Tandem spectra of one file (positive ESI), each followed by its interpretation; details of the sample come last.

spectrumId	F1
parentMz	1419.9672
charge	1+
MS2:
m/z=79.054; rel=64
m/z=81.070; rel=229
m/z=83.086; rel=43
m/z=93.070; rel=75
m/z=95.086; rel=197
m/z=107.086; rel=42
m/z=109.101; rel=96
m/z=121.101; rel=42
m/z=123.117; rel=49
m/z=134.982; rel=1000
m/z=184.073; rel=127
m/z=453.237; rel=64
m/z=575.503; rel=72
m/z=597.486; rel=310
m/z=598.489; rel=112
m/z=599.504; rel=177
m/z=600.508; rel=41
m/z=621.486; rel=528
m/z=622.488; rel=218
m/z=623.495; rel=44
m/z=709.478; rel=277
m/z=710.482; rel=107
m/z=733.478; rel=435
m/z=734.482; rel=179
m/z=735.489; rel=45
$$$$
Fragments with one fitting formula: 109.101 C8H13+, 95.086 C7H11+, 93.070 C7H9+, 81.070 C6H9+, 79.054 C6H7+. Formula: undetermined. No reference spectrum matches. Elutes at 6.2 min.

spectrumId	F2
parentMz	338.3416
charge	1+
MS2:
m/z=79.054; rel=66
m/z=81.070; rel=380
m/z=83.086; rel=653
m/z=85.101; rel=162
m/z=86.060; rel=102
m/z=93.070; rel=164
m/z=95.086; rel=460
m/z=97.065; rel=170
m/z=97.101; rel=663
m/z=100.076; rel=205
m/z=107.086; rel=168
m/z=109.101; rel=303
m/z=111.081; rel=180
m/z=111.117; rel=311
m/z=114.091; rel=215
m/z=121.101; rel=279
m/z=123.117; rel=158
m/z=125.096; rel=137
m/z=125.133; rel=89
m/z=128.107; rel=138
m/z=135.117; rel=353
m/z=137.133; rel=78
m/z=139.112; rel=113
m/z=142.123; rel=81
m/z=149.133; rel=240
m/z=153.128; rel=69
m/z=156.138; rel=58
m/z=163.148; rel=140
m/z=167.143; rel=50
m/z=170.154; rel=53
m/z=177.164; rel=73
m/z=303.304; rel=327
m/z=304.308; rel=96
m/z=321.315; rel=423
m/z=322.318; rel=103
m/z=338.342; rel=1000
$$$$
Ion C22H44NO+, likely [M+H]+ of C22H43NO; structure open. Elutes at 6.2 min.
Fragment ions: 79.054: C6H7+; 81.070: C6H9+; 83.086: C6H11+; 85.101: C6H13+; 86.060: C4H8NO+; 93.070: C7H9+; 95.086: C7H11+; 97.065: C6H9O+; 97.101: C7H13+; 100.076: C5H10NO+; 107.086: C8H11+; 109.101: C8H13+; 111.081: C7H11O+; 111.117: C8H15+; 114.091: C6H12NO+; 121.101: C9H13+; 123.117: C9H15+; 125.096: C8H13O+; 125.133: C9H17+; 128.107: C7H14NO+; 135.117: C10H15+; 137.133: C10H17+; 139.112: C9H15O+; 142.123: C8H16NO+; 149.133: C11H17+; 153.128: C10H17O+; 156.138: C9H18NO+; 163.148: C12H19+; 167.143: C11H19O+; 170.154: C10H20NO+; 177.164: C13H21+; 303.304: C22H39+ (loss of H2O + NH3); 321.315: C22H41O+ (loss of NH3); 338.342: C22H44NO+ (precursor)

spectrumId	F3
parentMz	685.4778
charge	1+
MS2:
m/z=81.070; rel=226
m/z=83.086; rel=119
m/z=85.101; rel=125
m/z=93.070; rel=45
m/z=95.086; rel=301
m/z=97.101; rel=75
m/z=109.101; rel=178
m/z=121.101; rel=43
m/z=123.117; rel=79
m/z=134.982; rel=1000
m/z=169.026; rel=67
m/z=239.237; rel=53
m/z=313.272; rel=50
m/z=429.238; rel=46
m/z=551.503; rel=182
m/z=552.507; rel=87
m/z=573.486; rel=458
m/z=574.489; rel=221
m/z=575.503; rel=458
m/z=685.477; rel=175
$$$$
Ion formula probably C38H70O8P+. A better scan would help confirm this. Elutes at 6.2 min.
Fragment ions: 81.070: C6H9+; 83.086: C6H11+; 85.101: C6H13+; 93.070: C7H9+; 95.086: C7H11+; 97.101: C7H13+; 109.101: C8H13+; 121.101: C9H13+; 123.117: C9H15+; 169.026: C4H10O5P+; 239.237: C16H31O+; 313.272: C19H37O3+; 429.238: C22H38O6P+; 551.503: C35H67O4+; 573.486: C37H65O4+; 575.503: C37H67O4+; 685.477: C38H70O8P+ (precursor)

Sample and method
Organism or sample type: Zea mays with Bacillus subtilis
Instrument: Q-Exactive
Preparation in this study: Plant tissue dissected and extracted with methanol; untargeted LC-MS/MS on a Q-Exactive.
Run details: material: corn plant tissue; extract: methanol; treatment: Bacillus subtilis inoculation
Title: Corn-Bacillus Interaction V
Keywords: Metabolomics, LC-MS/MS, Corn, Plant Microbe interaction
